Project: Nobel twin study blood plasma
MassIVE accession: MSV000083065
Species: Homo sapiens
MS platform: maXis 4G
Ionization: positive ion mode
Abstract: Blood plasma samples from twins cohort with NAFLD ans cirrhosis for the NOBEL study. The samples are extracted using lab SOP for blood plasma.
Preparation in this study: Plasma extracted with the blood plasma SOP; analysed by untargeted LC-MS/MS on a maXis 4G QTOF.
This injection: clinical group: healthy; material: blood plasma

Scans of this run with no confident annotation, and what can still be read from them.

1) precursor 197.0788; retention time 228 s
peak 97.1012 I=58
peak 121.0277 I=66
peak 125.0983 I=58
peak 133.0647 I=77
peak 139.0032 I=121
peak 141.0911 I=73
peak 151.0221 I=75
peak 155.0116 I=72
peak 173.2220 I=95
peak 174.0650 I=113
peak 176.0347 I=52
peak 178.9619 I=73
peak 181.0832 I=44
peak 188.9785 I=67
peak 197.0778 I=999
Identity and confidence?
The ion is C8H14NaO4+. Another ion of the same compound would help confirm this.

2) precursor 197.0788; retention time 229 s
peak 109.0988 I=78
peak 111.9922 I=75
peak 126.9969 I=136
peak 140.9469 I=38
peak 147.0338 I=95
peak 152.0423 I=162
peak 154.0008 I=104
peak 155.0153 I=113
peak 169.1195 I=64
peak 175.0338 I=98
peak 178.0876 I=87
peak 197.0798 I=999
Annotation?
The ion is C8H14NaO4+. Another ion of the same compound would help confirm this.

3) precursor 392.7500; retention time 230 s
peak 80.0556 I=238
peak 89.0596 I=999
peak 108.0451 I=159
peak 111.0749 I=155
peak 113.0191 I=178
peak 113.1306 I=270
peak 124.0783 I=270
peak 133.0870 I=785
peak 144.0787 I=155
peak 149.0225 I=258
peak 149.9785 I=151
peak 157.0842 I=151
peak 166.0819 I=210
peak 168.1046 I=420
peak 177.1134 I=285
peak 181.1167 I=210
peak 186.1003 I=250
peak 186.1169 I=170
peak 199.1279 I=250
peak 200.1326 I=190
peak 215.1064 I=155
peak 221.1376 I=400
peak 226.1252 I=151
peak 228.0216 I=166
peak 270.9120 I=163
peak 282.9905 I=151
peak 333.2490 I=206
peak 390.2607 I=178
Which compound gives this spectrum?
Small ions: 108.0451 C6H6NO+, 89.0596 C4H9O2+. Commonly read as 89.0596 (polyethylene glycol unit), though other structures fit. Formula: undetermined. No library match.

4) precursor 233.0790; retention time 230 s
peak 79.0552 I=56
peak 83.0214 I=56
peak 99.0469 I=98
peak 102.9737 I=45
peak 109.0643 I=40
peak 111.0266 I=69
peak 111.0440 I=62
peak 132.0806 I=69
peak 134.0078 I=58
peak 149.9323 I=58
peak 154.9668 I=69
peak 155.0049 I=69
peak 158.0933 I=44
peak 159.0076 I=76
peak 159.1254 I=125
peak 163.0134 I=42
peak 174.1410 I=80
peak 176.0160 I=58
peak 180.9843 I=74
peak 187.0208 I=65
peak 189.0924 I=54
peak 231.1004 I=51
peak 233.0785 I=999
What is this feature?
The ion is C11H14NaO4+. Another ion of the same compound would help confirm this.

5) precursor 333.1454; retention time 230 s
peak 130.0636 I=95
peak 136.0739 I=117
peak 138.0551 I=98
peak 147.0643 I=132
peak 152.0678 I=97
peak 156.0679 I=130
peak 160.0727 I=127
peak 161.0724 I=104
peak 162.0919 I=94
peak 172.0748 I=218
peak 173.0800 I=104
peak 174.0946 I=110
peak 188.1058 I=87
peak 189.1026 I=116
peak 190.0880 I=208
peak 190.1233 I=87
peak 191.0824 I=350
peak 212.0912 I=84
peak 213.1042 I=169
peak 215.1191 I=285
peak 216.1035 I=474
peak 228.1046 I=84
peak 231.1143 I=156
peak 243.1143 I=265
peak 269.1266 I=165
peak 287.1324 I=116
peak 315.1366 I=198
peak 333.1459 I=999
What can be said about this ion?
Likely formula C17H20N2O5 ([M+H]+, ion C17H21N2O5+).

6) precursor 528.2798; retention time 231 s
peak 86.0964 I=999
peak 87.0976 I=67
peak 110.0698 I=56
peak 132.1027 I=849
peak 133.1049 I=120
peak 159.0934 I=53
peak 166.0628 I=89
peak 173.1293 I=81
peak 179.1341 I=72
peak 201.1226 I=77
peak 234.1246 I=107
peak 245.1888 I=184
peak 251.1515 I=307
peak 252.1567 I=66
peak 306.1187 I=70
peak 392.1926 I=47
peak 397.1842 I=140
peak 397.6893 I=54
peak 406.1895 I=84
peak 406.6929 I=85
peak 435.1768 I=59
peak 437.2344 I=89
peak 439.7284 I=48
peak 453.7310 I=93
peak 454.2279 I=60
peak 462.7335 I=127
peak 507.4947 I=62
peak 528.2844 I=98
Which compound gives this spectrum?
Small ions: 132.1027 C6H14NO2+, 86.0964 C5H12N+. Commonly read as 86.0964 (leucine or isoleucine immonium), though other structures fit. Formula: undetermined. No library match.

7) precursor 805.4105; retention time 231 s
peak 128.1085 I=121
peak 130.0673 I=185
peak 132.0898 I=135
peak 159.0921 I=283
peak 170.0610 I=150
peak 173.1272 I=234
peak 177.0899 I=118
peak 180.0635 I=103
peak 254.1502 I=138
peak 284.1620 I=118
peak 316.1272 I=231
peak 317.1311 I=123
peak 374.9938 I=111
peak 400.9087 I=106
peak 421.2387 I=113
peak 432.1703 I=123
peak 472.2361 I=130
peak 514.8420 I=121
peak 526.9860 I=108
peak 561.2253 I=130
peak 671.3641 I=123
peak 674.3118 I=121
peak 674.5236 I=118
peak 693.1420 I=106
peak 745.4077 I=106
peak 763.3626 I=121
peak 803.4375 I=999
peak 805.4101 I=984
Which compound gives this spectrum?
Mass differences fit C3H6 to 763.3626. Small ions: 159.0921 C10H11N2+. Commonly read as 159.0921 (tryptophan immonium), though other structures fit. Formula: undetermined. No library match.

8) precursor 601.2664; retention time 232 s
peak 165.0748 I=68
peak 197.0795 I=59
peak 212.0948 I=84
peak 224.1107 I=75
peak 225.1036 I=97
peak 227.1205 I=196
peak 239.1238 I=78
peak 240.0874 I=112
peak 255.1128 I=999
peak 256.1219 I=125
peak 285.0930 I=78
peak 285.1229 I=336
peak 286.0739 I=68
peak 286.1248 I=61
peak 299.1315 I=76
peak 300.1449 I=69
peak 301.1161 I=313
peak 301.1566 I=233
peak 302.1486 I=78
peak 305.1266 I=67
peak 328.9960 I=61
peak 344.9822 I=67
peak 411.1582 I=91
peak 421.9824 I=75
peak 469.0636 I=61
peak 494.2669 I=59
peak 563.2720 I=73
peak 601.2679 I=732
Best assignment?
Ion formula probably C33H37N4O7+. Likely class: Tetrapyrroles and derivatives. Estimated probability 0.78.
